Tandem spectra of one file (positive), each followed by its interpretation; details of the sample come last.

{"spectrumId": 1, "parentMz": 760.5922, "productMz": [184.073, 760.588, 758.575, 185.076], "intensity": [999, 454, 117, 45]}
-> A weak lead: SM 36:3;O3, C41H79N2O7P, [M+NH4]+. This scan alone may not settle the call. RT 5.1 min.
Peaks: 184.073 = C5H15NO4P+ | 760.588 = C41H83N3O7P+ precursor

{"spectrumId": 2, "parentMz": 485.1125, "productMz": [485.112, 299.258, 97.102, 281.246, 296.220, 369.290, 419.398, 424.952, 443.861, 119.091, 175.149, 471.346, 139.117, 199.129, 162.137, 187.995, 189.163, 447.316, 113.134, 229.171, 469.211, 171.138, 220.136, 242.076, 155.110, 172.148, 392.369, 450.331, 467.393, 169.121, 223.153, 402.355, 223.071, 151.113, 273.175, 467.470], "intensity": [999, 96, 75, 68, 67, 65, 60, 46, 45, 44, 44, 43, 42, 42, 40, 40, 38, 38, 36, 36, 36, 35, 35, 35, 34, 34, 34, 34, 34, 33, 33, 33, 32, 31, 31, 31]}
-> Best ion formula, uncertain: C23H21F3N2NaO3S+. Another ion of the same compound would help confirm this. RT 5.1 min.

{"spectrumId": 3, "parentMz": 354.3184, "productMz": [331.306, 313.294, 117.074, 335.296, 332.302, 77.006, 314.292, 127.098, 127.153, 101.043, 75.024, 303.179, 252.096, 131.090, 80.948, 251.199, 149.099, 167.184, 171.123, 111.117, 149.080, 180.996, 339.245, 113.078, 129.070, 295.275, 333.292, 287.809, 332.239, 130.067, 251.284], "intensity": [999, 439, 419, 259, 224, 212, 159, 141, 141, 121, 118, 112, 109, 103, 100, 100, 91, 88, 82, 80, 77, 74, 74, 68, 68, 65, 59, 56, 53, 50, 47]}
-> By mass alone: 129.070 C10H9+, 127.098 C5H11N4+, 111.117 C8H15+. Formula: undetermined. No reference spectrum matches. RT 5.1 min.

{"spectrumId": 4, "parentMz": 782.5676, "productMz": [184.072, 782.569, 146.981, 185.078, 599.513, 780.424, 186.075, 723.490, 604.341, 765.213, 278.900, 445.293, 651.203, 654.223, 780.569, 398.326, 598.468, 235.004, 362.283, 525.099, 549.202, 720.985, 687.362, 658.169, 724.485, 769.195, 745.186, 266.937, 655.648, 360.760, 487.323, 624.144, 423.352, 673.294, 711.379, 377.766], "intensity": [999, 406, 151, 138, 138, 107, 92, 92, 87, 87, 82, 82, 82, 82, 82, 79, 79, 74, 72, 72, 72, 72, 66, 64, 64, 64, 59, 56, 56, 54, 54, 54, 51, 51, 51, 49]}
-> The ion is C44H81NO8P+. RT 5.1 min.

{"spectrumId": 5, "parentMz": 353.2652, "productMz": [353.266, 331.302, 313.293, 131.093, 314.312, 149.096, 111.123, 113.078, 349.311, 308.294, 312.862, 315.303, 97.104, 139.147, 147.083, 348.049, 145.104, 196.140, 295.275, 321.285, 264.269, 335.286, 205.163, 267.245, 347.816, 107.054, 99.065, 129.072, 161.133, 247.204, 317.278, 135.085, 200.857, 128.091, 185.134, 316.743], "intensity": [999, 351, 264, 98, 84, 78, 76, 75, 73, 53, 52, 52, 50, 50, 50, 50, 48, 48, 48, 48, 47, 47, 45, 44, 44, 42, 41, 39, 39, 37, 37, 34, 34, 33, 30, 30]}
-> The ion is C19H38NaO4+. Another ion of the same compound would help confirm this. RT 5.2 min.

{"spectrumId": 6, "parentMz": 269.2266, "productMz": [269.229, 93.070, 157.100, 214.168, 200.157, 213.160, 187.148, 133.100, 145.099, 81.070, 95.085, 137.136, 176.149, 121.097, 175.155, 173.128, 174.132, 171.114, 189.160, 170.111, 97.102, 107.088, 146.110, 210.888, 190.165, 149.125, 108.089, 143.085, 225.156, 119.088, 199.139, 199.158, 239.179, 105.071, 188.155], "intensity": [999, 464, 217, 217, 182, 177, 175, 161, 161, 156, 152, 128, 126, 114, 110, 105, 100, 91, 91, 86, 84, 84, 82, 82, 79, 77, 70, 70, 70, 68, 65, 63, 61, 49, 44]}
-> By mass alone: 143.085 C11H11+, 95.085 C7H11+, 93.070 C7H9+, 81.070 C6H9+. Formula: undetermined. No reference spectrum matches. RT 5.2 min.

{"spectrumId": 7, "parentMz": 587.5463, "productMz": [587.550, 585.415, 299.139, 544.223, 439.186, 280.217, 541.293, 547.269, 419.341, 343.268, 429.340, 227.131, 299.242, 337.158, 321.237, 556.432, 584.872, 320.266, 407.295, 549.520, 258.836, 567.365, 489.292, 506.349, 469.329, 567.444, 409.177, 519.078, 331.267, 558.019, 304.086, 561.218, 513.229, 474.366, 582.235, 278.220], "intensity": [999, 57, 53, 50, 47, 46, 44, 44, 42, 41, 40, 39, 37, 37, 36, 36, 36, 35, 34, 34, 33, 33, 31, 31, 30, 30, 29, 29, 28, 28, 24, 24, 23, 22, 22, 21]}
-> Best ion formula, uncertain: C36H72N2NaO2+. Another ion of the same compound would help confirm this. RT 5.2 min.

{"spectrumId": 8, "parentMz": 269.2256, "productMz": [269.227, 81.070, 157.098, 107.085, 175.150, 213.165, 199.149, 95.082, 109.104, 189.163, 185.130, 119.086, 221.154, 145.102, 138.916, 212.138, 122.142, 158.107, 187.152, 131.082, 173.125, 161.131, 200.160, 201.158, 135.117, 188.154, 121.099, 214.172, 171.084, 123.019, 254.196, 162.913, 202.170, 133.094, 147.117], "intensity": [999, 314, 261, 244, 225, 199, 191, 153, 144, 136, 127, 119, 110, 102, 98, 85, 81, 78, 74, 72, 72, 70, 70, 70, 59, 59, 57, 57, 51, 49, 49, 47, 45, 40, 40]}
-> Best ion formula, uncertain: C20H29+. RT 5.3 min.

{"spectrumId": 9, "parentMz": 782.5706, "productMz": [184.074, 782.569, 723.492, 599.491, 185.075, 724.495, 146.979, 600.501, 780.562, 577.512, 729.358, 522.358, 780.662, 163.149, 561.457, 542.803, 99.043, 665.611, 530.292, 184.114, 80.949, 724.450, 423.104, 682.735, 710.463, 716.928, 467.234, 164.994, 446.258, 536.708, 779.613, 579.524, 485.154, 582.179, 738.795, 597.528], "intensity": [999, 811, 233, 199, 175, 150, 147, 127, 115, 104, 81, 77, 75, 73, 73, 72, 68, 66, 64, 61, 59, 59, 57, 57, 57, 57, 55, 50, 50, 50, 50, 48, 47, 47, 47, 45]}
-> Best ion formula, uncertain: C44H81NO8P+. RT 5.3 min.

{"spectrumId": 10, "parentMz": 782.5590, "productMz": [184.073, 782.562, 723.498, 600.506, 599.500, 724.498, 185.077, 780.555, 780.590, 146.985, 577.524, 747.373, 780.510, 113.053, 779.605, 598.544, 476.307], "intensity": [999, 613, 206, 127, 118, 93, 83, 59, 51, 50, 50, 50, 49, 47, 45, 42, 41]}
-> Best ion formula, uncertain: C44H79NO8P+. The selected precursor is its M+2 isotope peak. RT 5.3 min.

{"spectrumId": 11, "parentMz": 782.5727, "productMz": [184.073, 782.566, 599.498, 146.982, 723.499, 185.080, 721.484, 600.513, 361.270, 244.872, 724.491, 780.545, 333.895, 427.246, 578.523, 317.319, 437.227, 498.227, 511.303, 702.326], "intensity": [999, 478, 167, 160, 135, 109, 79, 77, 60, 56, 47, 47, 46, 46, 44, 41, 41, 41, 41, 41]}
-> C44H81NO8P+; most likely C44H80NO8P as [M+H]+. No structure assigned. Class: Glycerophospholipids. This scan alone may not settle the call. RT 5.4 min.
Peaks: 184.073 = C5H15NO4P+ | 185.080 = C9H13O4+ | 317.319 = C23H41+ | 437.227 = C20H38O8P+ | 724.491 = C40H71NO8P+ (loss of C4H10) | 782.566 = C44H81NO8P+ precursor

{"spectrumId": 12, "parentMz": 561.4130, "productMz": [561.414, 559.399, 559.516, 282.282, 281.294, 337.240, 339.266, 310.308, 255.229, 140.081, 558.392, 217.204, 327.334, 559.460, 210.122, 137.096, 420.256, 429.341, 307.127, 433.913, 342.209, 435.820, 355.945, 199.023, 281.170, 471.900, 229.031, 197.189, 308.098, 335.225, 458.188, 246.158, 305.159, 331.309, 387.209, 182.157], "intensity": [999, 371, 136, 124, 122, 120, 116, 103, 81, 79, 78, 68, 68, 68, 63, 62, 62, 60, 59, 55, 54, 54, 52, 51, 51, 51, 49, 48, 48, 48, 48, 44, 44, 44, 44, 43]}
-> Best ion formula, uncertain: C32H58NaO6+. This scan alone may not settle the call. RT 5.4 min.

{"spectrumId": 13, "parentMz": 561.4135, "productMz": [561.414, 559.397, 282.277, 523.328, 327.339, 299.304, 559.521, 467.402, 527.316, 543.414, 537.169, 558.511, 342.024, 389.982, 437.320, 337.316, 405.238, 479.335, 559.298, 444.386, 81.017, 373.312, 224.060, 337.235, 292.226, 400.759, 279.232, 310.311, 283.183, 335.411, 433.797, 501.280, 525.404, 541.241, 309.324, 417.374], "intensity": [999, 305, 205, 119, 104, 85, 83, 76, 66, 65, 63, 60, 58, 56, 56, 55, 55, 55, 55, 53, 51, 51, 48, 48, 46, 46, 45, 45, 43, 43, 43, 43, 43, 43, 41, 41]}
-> Best ion formula, uncertain: C34H57O6+. RT 5.4 min.

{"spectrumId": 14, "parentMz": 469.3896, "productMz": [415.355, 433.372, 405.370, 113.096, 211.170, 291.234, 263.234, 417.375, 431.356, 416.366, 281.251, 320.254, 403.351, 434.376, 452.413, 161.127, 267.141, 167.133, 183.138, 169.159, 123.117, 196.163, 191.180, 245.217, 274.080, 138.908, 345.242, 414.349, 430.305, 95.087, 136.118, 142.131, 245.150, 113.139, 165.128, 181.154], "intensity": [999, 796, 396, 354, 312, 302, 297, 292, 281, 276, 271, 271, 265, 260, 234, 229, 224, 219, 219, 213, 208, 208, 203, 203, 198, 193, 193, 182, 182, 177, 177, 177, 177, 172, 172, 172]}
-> Best ion formula, uncertain: C28H53O5+. This scan alone may not settle the call. RT 5.4 min.

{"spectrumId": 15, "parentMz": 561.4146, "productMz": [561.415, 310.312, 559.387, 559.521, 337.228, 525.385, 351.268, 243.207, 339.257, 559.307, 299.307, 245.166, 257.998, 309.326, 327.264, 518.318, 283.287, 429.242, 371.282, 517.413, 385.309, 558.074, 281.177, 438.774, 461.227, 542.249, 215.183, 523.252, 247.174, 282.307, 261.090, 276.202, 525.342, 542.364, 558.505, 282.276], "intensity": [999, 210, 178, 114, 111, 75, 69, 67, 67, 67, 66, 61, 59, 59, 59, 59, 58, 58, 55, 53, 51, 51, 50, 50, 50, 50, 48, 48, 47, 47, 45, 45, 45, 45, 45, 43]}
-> Best ion formula, uncertain: C32H58NaO6+. This scan alone may not settle the call. RT 5.4 min.

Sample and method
Species: Homo sapiens
Mass spectrometer: maXis
Dataset: DrugMetabolism
Tags: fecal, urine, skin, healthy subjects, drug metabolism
